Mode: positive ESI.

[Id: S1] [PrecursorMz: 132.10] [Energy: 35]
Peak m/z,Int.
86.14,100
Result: Tentative composition C6H14NO2+. A better scan would help confirm this. It comes off at 744 s.

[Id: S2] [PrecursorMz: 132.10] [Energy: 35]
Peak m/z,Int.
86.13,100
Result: Tentative composition C6H14NO2+. A better scan would help confirm this. It comes off at 768 s.

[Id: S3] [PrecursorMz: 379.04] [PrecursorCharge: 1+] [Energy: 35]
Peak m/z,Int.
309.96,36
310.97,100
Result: Likely inorganic or metal-containing ion. A better scan would help confirm this. Confidence 0.78. It comes off at 753 s.

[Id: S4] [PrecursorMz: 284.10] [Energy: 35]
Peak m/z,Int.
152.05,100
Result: Tentative composition C10H14N5O5+. A better scan would help confirm this. It comes off at 762 s.

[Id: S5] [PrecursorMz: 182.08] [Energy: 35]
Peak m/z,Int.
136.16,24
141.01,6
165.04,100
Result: Ion formula C9H12NO3+; adduct and structure open. A better scan would help confirm this. It comes off at 751 s.

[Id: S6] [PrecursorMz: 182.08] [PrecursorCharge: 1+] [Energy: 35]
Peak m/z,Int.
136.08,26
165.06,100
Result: Ion formula C9H12NO3+; adduct and structure open. Confidence 0.98. It comes off at 745 s.

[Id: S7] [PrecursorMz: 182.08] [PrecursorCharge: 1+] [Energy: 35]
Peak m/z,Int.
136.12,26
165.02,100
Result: Ion formula C9H12NO3+; adduct and structure open. A better scan would help confirm this. It comes off at 747 s.

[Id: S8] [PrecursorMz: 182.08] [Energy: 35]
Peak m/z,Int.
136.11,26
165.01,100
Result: Ion formula C9H12NO3+; adduct and structure open. A better scan would help confirm this. It comes off at 749 s.

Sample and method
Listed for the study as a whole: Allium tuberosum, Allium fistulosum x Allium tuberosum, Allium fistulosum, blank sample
Instrument: LTQ-FT (Thermo Fisher Scientific)
This injection: cultivar: Nissatonegi; tissue: leaf; organism: Allium fistulosum
Data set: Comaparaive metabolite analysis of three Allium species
